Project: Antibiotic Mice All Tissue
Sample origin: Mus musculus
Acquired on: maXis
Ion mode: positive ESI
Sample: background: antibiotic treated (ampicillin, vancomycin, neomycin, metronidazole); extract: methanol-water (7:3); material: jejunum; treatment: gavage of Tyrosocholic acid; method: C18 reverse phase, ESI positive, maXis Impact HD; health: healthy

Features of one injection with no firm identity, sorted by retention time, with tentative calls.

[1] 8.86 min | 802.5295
strong (>30%): 126.0222 146.9828 [C4H4O4P+] 184.0726 [C5H15NO4P+] 337.2521 462.2688 480.2764 481.2844
medium (5-30%): 95.0888 127.0237 147.1246 159.1156 [C12H15+] 175.1463 [C13H19+] 185.0771 193.1575 [C13H21O+] 199.1479 [C15H19+] 213.1648 [C16H21+] 215.1702 223.1416 260.1001 269.1883 295.2354 302.1399 305.2591 306.2435 [C19H32NO2+] 319.2425 338.2528 339.2800 355.2703 356.2672 373.2688 463.2820 464.2743 482.2768 498.2795 623.5123 747.4821
Result: Tentative composition C46H77NO8P+. This scan alone may not settle the call. (p = 0.63)

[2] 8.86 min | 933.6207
strong (>30%): 183.0405 [C5H12O5P+] 341.3033 [C21H41O3+] 449.3041
medium (5-30%): 155.0108 [C3H8O5P+] 184.0488 201.0511 [C5H14O6P+] 342.3057 450.3076 489.2900
weak (<5%): 451.2982
Result: Tentative composition C46H95O14P2+. This ion alone may not settle the call. (p = 0.82)

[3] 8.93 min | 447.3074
strong (>30%): 98.9859 155.0094
medium (5-30%): 109.1012 [C8H13+] 145.0857 [C7H13O3+] 183.0407 447.3076 [C25H44NaO5+ precursor]
Result: Tentative composition C25H44NaO5+.

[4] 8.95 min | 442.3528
strong (>30%): 95.0856 [C7H11+] 145.0851 [C7H13O3+] 337.2783
medium (5-30%): 89.0582 97.0641 [C6H9O+] 97.0993 99.0823 [C6H11O+] 105.0702 [C8H9+] 107.0872 [C8H11+] 109.1013 [C8H13+] 121.1088 133.0916 135.1161 [C10H15+] 137.1334 [C10H17+] 147.1138 149.1271 163.1486 [C12H19+] 175.1419 245.2233 263.2375 [C18H31O+] 338.2856 [C24H36N+] 407.3113 [C25H43O4+ (loss of H2O + NH3)] 408.3107 [C24H42NO4+ (loss of CH6O)]
weak (<5%): 81.0681 [C6H9+] 82.0723 91.0561 [C7H7+] 97.0505 109.0783 111.1184 [C8H15+] 134.1125 146.0910 149.1026 161.1329 [C12H17+]
Result: Tentative composition C25H48NO5+. (p = 0.76)

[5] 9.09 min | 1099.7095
strong (>30%): 204.0860 [C8H14NO5+]
medium (5-30%): 163.1479 [C12H19+] 186.0760 [C8H12NO4+] 205.0942 206.0930 222.0960 [C8H16NO6+] 366.1466 368.1535 572.5208 573.5326 1097.8793
Result: Tentative composition C54H103N2O20+. (p = 0.61)

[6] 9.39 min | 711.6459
strong (>30%): 367.3185
medium (5-30%): 97.0645 [C6H9O+] 132.1007 277.1340 367.2671 368.3252
Result: Tentative composition C42H88NaO6+. (p = 0.88)

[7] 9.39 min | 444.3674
strong (>30%): 145.0855 [C7H13O3+] 339.2889 [C21H39O3+]
medium (5-30%): 81.0709 [C6H9+] 83.0872 [C6H11+] 89.0607 91.0544 [C7H7+] 93.0644 95.0857 [C7H11+] 96.0871 97.0647 [C6H9O+] 107.0837 109.1025 [C8H13+] 111.0844 121.1002 [C9H13+] 122.1043 125.0932 125.1354 133.0986 135.1164 [C10H15+] 146.0842 149.1265 153.1270 [C10H17O+] 163.1512 165.0921 [C10H13O2+] 177.1714 179.1772 247.2396 266.2585 409.3063 409.3438
weak (<5%): 111.1091 135.0744 150.1272 165.0541 [C9H9O3+]
Result: Tentative composition C25H50NO5+.

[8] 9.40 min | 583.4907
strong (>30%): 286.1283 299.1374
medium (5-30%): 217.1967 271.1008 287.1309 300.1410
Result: Tentative composition C35H67O6+. This ion alone may not settle the call. Some main peaks are unassigned, so the spectrum may be mixed.
